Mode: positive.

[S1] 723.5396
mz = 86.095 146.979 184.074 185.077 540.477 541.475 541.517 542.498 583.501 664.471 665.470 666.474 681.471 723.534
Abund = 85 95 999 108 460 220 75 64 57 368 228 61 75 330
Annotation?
Tentatively the lipid SM 36:5;O2 (C41H75N2O6P, [M+H]+). A better scan would help confirm this. RT = 13.2 min.
Peak formulas, by exact mass: 86.095: C5H12N+; 184.074: C12H10NO+; 541.475: C40H61+; 723.534: C41H76N2O6P+ precursor

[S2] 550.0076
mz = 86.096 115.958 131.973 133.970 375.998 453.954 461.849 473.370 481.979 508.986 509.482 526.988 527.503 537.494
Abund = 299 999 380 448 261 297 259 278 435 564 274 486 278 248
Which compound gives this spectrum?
Likely inorganic or metal-containing ion. A better scan would help confirm this. RT = 13.5 min

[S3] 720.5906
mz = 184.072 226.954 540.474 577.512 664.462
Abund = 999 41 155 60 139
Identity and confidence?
Likely the lipid PC O-32:0 (C40H82NO7P, [M+H]+). RT = 13.2 min.
Peak formulas, by exact mass: 184.072: C5H15NO4P+

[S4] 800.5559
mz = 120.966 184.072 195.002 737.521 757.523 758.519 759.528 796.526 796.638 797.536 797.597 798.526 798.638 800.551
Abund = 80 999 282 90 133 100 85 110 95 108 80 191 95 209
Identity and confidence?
Ion formula probably C47H79NO7P+. RT = 13.1 min.
Peak formulas, by exact mass: 184.072: C5H15NO4P+; 737.521: C46H74O5P+; 758.519: C45H75O7P+•; 759.528: C45H76O7P+; 800.551: C47H79NO7P+ precursor

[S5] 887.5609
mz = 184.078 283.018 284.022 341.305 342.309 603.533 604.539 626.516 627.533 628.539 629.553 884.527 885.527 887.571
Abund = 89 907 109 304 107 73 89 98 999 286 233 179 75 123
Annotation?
Tentatively the lipid PI 36:1 (C45H85O13P, [M+Na]+). A better scan would help confirm this. RT = 13.2 min.
Peak formulas, by exact mass: 603.533: C39H71O4+; 627.533: C41H71O4+

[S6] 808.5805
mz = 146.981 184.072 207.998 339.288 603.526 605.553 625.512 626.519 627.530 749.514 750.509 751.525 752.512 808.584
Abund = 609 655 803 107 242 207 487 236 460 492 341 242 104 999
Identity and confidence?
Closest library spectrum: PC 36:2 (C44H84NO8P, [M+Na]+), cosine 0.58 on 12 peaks; too weak to name it. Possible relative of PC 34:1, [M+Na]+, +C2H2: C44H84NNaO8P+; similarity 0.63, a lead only. No formula scored well. RT = 13.2 min

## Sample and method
Source: Homo sapiens
Instrument: maXis
Clinical group: cystic fibrosis
Material: sputum
Method: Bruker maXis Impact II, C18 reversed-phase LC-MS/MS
Extract: ethyl acetate and methanol
Study: Longitudinal CF Sputum Samples
